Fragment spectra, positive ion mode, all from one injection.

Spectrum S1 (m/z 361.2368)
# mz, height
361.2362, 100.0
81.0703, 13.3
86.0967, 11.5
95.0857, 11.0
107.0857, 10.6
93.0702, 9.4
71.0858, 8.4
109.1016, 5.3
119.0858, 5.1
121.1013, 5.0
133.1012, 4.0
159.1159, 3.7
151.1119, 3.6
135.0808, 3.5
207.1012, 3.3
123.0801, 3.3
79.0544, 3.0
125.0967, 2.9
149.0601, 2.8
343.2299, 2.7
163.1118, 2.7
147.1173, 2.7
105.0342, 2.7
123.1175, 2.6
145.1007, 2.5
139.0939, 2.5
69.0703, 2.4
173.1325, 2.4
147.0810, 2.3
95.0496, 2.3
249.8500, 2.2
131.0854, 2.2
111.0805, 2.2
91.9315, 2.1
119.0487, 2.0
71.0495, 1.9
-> Small ions: 173.1325 C13H17+, 163.1118 C11H15O+, 151.1119 C10H15O+, 147.1173 C11H15+, 135.0808 C9H11O+, 133.1012 C10H13+, 131.0854 C10H11+, 125.0967 C8H13O+, 123.1175 C9H15+, 121.1013 C9H13+, 119.0858 C9H11+, 111.0805 C7H11O+, 109.1016 C8H13+, 107.0857 C8H11+, 95.0857 C7H11+, 95.0496 C6H7O+, 93.0702 C7H9+, 86.0967 C5H12N+, 81.0703 C6H9+, 79.0544 C6H7+, 71.0858 C5H11+, 71.0495 C4H7O+, 69.0703 C5H9+. Commonly read as 86.0967 (leucine or isoleucine immonium), though other structures fit. RT 368 s.

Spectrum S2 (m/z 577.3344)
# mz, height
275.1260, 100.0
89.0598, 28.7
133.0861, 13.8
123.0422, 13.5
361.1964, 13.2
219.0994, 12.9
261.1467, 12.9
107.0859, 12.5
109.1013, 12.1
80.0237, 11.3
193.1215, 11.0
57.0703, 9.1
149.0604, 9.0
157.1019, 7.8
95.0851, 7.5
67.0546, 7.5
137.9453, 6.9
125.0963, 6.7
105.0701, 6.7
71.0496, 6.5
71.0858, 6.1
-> C30H50NaO9+; most likely C30H50O9 as [M+Na]+. No structure assigned. Confidence 0.79. RT 369 s.
Fragment ions: 275.1260 = C14H20NaO4+ | 261.1467 = C14H22NaO3+ | 219.0994 = C11H16NaO3+ | 157.1019 = C12H13+ | 149.0604 = C9H9O2+ | 133.0861 = C6H13O3+ | 125.0963 = C8H13O+ | 123.0422 = C5H8NaO2+ | 109.1013 = C8H13+ | 107.0859 = C8H11+ | 105.0701 = C8H9+ | 95.0851 = C7H11+ | 89.0598 = C4H9O2+ | 71.0858 = C5H11+ | 71.0496 = C4H7O+ | 67.0546 = C5H7+ | 57.0703 = C4H9+

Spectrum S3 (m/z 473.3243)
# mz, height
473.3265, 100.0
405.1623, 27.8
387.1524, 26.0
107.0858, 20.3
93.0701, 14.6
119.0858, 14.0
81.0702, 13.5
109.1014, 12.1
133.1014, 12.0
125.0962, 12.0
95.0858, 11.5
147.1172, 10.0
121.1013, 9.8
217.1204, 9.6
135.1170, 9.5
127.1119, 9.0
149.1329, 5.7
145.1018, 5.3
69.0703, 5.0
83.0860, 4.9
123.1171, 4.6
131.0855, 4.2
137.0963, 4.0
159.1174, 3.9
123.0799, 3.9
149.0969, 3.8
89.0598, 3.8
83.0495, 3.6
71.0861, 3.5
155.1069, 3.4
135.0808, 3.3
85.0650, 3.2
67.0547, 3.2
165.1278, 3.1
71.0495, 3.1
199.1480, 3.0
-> Small ions: 165.1278 C11H17O+, 159.1174 C12H15+, 155.1069 C9H15O2+, 149.1329 C11H17+, 149.0969 C10H13O+, 147.1172 C11H15+, 145.1018 C11H13+, 137.0963 C9H13O+, 135.1170 C10H15+, 135.0808 C9H11O+, 133.1014 C10H13+, 131.0855 C10H11+, 127.1119 C8H15O+, 125.0962 C8H13O+, 123.1171 C9H15+, 121.1013 C9H13+, 119.0858 C9H11+, 109.1014 C8H13+, 107.0858 C8H11+, 95.0858 C7H11+, 93.0701 C7H9+, 89.0598 C4H9O2+, 85.0650 C5H9O+, 83.0860 C6H11+, 83.0495 C5H7O+, 81.0702 C6H9+, 71.0861 C5H11+, 71.0495 C4H7O+, 69.0703 C5H9+, 67.0547 C5H7+. RT 369 s.

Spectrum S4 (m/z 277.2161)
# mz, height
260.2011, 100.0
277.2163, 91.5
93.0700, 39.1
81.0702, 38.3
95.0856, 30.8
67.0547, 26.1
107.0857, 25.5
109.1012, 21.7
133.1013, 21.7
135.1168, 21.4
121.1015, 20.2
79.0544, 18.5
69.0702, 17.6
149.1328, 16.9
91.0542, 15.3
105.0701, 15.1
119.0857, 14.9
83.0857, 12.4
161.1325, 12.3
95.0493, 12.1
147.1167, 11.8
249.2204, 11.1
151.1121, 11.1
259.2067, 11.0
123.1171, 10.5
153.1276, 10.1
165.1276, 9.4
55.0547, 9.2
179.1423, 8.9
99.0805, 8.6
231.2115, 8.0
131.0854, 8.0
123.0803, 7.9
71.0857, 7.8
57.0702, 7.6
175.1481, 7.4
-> Composition C18H29O2+; not identified further. Confidence 1.00. RT 370 s.
Fragment ions: 277.2163 = C18H29O2+ (precursor) | 259.2067 = C18H27O+ (H2O lost) | 231.2115 = C17H27+ (CH2O2 lost) | 175.1481 = C13H19+ | 165.1276 = C11H17O+ | 161.1325 = C12H17+ | 153.1276 = C10H17O+ | 151.1121 = C10H15O+ | 149.1328 = C11H17+ | 147.1167 = C11H15+ | 135.1168 = C10H15+ | 133.1013 = C10H13+ | 131.0854 = C10H11+ | 123.1171 = C9H15+ | 123.0803 = C8H11O+ | 121.1015 = C9H13+ | 119.0857 = C9H11+ | 109.1012 = C8H13+ | 107.0857 = C8H11+ | 105.0701 = C8H9+ | 99.0805 = C6H11O+ | 95.0856 = C7H11+ | 95.0493 = C6H7O+ | 93.0700 = C7H9+ | 91.0542 = C7H7+ | 83.0857 = C6H11+ | 81.0702 = C6H9+ | 79.0544 = C6H7+ | 71.0857 = C5H11+ | 69.0702 = C5H9+ | 67.0547 = C5H7+ | 57.0702 = C4H9+ | 55.0547 = C4H7+

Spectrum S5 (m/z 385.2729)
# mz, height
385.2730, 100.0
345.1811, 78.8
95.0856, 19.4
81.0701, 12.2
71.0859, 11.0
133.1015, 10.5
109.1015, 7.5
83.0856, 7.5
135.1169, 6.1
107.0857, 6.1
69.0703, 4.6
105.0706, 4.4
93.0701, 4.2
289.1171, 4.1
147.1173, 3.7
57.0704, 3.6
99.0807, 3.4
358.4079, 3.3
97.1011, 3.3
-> Small ions: 135.1169 C10H15+, 133.1015 C10H13+, 109.1015 C8H13+, 107.0857 C8H11+, 105.0706 C8H9+, 95.0856 C7H11+, 93.0701 C7H9+, 83.0856 C6H11+, 81.0701 C6H9+, 71.0859 C5H11+, 69.0703 C5H9+. RT 373 s.

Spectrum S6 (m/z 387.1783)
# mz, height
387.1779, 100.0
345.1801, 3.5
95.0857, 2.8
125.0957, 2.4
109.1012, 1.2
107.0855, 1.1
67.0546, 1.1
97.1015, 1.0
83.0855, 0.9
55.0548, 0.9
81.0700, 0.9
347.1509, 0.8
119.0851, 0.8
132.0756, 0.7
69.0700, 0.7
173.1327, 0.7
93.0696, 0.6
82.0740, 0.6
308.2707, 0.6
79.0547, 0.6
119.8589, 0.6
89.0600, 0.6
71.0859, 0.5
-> Tentative composition C20H28NaO6+. Confidence 0.70. RT 374 s.
Fragment ions: 387.1779 = C20H28NaO6+ (precursor) | 173.1327 = C13H17+ | 125.0957 = C8H13O+ | 119.0851 = C9H11+ | 109.1012 = C8H13+ | 107.0855 = C8H11+ | 97.1015 = C7H13+ | 95.0857 = C7H11+ | 93.0696 = C7H9+ | 89.0600 = C4H9O2+ | 83.0855 = C6H11+ | 81.0700 = C6H9+ | 79.0547 = C6H7+ | 71.0859 = C5H11+ | 69.0700 = C5H9+ | 67.0546 = C5H7+ | 55.0548 = C4H7+

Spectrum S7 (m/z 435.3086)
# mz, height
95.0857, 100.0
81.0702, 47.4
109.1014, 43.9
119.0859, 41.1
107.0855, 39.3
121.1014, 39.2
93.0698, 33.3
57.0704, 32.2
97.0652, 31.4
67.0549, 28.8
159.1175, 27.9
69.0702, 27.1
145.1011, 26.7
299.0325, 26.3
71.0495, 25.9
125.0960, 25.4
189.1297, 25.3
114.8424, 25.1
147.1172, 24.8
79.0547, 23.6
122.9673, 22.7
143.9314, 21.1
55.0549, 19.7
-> Small ions: 159.1175 C12H15+, 147.1172 C11H15+, 145.1011 C11H13+, 125.0960 C8H13O+, 121.1014 C9H13+, 119.0859 C9H11+, 109.1014 C8H13+, 107.0855 C8H11+, 97.0652 C6H9O+, 95.0857 C7H11+, 93.0698 C7H9+, 81.0702 C6H9+, 79.0547 C6H7+, 71.0495 C4H7O+, 69.0702 C5H9+, 67.0549 C5H7+, 57.0704 C4H9+, 55.0549 C4H7+. Ranked ion formulas (unconfirmed): C24H44NaO5+ (87% of fragment height). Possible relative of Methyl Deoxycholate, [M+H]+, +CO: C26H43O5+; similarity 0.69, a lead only. RT 377 s.

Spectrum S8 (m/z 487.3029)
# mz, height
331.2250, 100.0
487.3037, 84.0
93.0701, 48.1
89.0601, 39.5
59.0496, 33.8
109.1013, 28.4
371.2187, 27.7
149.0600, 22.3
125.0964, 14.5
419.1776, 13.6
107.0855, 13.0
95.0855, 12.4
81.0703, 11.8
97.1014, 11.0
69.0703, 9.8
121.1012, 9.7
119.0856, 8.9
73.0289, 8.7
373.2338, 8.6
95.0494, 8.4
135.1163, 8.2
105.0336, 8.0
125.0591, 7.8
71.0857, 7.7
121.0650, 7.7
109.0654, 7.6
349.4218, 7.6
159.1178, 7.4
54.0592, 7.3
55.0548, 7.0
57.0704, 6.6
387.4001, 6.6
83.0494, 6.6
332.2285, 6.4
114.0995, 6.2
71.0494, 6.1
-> Tentative composition C27H44NaO6+. Confidence 0.59. RT 377 s.
Fragment ions: 487.3037 = C27H44NaO6+ (precursor) | 371.2187 = C21H32NaO4+ | 331.2250 = C19H32NaO3+ | 159.1178 = C12H15+ | 149.0600 = C9H9O2+ | 135.1163 = C10H15+ | 125.0964 = C8H13O+ | 125.0591 = C7H9O2+ | 121.1012 = C9H13+ | 121.0650 = C8H9O+ | 119.0856 = C9H11+ | 109.1013 = C8H13+ | 109.0654 = C7H9O+ | 107.0855 = C8H11+ | 105.0336 = C7H5O+ | 97.1014 = C7H13+ | 95.0855 = C7H11+ | 95.0494 = C6H7O+ | 93.0701 = C7H9+ | 83.0494 = C5H7O+ | 81.0703 = C6H9+ | 73.0289 = C3H5O2+ | 71.0857 = C5H11+ | 71.0494 = C4H7O+ | 69.0703 = C5H9+ | 59.0496 = C3H7O+ | 57.0704 = C4H9+ | 55.0548 = C4H7+

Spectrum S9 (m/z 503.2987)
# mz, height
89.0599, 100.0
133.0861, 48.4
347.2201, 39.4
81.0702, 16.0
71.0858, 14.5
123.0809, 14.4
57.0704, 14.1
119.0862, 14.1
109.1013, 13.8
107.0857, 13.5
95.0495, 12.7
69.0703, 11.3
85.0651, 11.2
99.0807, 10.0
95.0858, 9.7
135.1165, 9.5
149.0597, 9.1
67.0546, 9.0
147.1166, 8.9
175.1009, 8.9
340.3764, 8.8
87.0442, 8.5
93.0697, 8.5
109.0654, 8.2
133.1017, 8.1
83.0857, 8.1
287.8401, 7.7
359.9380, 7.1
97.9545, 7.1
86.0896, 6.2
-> Small ions: 147.1166 C11H15+, 135.1165 C10H15+, 133.1017 C10H13+, 133.0861 C6H13O3+, 123.0809 C8H11O+, 119.0862 C9H11+, 109.1013 C8H13+, 109.0654 C7H9O+, 107.0857 C8H11+, 99.0807 C6H11O+, 95.0858 C7H11+, 95.0495 C6H7O+, 93.0697 C7H9+, 89.0599 C4H9O2+, 87.0442 C4H7O2+, 85.0651 C5H9O+, 83.0857 C6H11+, 81.0702 C6H9+, 71.0858 C5H11+, 69.0703 C5H9+, 67.0546 C5H7+, 57.0704 C4H9+. Commonly read as 133.0861 (polyethylene glycol unit), 89.0599 (polyethylene glycol unit), though other structures fit. Ranked ion formulas (unconfirmed): C27H44NaO7+ (96% of fragment height). RT 378 s.

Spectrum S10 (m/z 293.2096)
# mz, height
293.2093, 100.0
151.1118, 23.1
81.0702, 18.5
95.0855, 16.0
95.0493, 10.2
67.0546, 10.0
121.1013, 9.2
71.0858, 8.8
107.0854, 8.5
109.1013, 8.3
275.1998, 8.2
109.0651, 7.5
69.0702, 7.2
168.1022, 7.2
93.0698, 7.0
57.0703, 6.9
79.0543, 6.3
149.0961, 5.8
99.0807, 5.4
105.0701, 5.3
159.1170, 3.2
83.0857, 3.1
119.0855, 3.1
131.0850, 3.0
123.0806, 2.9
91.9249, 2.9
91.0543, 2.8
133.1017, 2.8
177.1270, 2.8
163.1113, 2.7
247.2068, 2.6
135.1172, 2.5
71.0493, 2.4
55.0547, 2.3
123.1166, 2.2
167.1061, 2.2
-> Losses from the precursor: H2O to 275.1998. Small ions: 159.1170 C12H15+, 151.1118 C10H15O+, 149.0961 C10H13O+, 135.1172 C10H15+, 123.1166 C9H15+, 123.0806 C8H11O+, 121.1013 C9H13+, 119.0855 C9H11+, 109.1013 C8H13+, 109.0651 C7H9O+, 107.0854 C8H11+, 105.0701 C8H9+, 99.0807 C6H11O+, 95.0855 C7H11+, 95.0493 C6H7O+, 93.0698 C7H9+, 91.0543 C7H7+, 83.0857 C6H11+, 81.0702 C6H9+, 79.0543 C6H7+, 71.0858 C5H11+, 71.0493 C4H7O+, 69.0702 C5H9+, 67.0546 C5H7+, 57.0703 C4H9+, 55.0547 C4H7+. RT 386 s.

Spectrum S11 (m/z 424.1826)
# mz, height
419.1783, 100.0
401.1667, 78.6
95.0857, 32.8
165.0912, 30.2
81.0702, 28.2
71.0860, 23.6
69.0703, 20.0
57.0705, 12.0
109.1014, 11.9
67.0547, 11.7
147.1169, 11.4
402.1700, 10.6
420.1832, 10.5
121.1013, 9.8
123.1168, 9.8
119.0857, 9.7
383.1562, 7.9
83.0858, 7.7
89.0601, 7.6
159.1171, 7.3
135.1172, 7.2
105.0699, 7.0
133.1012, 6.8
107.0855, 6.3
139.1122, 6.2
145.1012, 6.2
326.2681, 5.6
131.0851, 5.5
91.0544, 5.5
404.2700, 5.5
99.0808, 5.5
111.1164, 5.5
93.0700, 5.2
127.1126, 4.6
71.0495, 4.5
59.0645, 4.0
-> Small ions: 159.1171 C12H15+, 147.1169 C11H15+, 145.1012 C11H13+, 139.1122 C9H15O+, 135.1172 C10H15+, 133.1012 C10H13+, 123.1168 C9H15+, 121.1013 C9H13+, 119.0857 C9H11+, 111.1164 C8H15+, 109.1014 C8H13+, 107.0855 C8H11+, 105.0699 C8H9+, 99.0808 C6H11O+, 95.0857 C7H11+, 93.0700 C7H9+, 91.0544 C7H7+, 89.0601 C4H9O2+, 83.0858 C6H11+, 81.0702 C6H9+, 71.0860 C5H11+, 69.0703 C5H9+, 67.0547 C5H7+, 57.0705 C4H9+. RT 387 s.

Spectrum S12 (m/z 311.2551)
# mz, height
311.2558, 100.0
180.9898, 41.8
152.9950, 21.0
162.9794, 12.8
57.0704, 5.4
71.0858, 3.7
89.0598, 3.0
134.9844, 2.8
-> Tentative composition C17H36NaO3+. This ion alone may not settle the call. RT 435 s.

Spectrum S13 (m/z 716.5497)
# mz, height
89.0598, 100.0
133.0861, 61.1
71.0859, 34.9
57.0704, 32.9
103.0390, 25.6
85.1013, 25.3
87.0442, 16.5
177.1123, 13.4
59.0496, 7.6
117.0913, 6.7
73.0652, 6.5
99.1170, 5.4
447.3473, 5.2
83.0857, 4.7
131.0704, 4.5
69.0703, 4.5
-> Tentatively CCCCCCCCCCCCCCOCCOCCOCCOCCOCCOCCOCCOCCOCCOCCOCCO or a related isomer (C36H74O12, [M+NH4]+). Confidence 0.56. RT 439 s.
Fragment ions: 177.1123 = C8H17O4+ | 133.0861 = C6H13O3+ | 131.0704 = C6H11O3+ | 117.0913 = C6H13O2+ | 103.0390 = C4H7O3+ | 99.1170 = C7H15+ | 89.0598 = C4H9O2+ | 87.0442 = C4H7O2+ | 85.1013 = C6H13+ | 83.0857 = C6H11+ | 73.0652 = C4H9O+ | 71.0859 = C5H11+ | 69.0703 = C5H9+ | 59.0496 = C3H7O+ | 57.0704 = C4H9+
Candidates for C36H74O12 [M+NH4]+, with the chance of each: CCCCCCCCCCCCCCOCCOCCOCCOCCOCCOCCOCCOCCOCCOCCOCCO, p=0.56 | none of these, p=0.44

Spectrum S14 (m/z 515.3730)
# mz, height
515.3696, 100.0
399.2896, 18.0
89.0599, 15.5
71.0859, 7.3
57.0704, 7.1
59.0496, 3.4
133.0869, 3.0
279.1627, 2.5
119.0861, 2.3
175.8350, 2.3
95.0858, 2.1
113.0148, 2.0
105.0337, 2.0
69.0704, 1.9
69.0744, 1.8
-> Small ions: 119.0861 C9H11+, 95.0858 C7H11+, 89.0599 C4H9O2+, 71.0859 C5H11+, 69.0704 C5H9+, 59.0496 C3H7O+, 57.0704 C4H9+. Commonly read as 89.0599 (polyethylene glycol unit), though other structures fit. RT 447 s.

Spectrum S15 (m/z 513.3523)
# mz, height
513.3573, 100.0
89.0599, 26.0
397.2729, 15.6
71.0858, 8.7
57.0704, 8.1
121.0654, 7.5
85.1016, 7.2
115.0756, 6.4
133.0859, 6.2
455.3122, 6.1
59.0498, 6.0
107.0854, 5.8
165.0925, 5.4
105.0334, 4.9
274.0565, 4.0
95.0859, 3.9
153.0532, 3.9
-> Small ions: 133.0859 C6H13O3+, 121.0654 C8H9O+, 115.0756 C6H11O2+, 107.0854 C8H11+, 95.0859 C7H11+, 89.0599 C4H9O2+, 85.1016 C6H13+, 71.0858 C5H11+, 59.0498 C3H7O+, 57.0704 C4H9+. Commonly read as 133.0859 (polyethylene glycol unit), 89.0599 (polyethylene glycol unit), though other structures fit. RT 452 s.

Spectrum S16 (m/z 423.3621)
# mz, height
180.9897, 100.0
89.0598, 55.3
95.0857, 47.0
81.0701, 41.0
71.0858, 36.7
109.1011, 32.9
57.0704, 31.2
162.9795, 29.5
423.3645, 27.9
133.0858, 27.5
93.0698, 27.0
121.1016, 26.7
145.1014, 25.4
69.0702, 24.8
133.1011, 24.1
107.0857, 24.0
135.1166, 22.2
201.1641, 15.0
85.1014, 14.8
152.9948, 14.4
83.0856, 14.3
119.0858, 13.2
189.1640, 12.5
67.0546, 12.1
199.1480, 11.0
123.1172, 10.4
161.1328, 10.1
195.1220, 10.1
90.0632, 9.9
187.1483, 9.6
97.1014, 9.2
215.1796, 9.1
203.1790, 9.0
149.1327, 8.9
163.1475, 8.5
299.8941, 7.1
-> Composition C30H47O+; not identified further. This ion alone may not settle the call. Confidence 0.90. RT 461 s.
Fragment ions: 423.3645 = C30H47O+ (precursor) | 215.1796 = C16H23+ | 203.1790 = C15H23+ | 201.1641 = C15H21+ | 199.1480 = C15H19+ | 189.1640 = C14H21+ | 187.1483 = C14H19+ | 163.1475 = C12H19+ | 161.1328 = C12H17+ | 149.1327 = C11H17+ | 145.1014 = C11H13+ | 135.1166 = C10H15+ | 133.1011 = C10H13+ | 123.1172 = C9H15+ | 121.1016 = C9H13+ | 119.0858 = C9H11+ | 109.1011 = C8H13+ | 107.0857 = C8H11+ | 97.1014 = C7H13+ | 95.0857 = C7H11+ | 93.0698 = C7H9+ | 85.1014 = C6H13+ | 83.0856 = C6H11+ | 81.0701 = C6H9+ | 71.0858 = C5H11+ | 69.0702 = C5H9+ | 67.0546 = C5H7+ | 57.0704 = C4H9+

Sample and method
Sample origin: Homo sapiens
Acquired on: Q Exactive
Study design: Study assesses how swabs used for collecting fecal samples affect LC-MS metabolomics. Swab types S1, S2 and S3 were extracted with water, ethanol or methanol at different concentrations, alongside swab-free blanks and fecal dilution series.
Swab type: S2
Method: C18 RP-UHPLC Q Exactive positive
Extract: 50% ethanol
Material: feces
Project: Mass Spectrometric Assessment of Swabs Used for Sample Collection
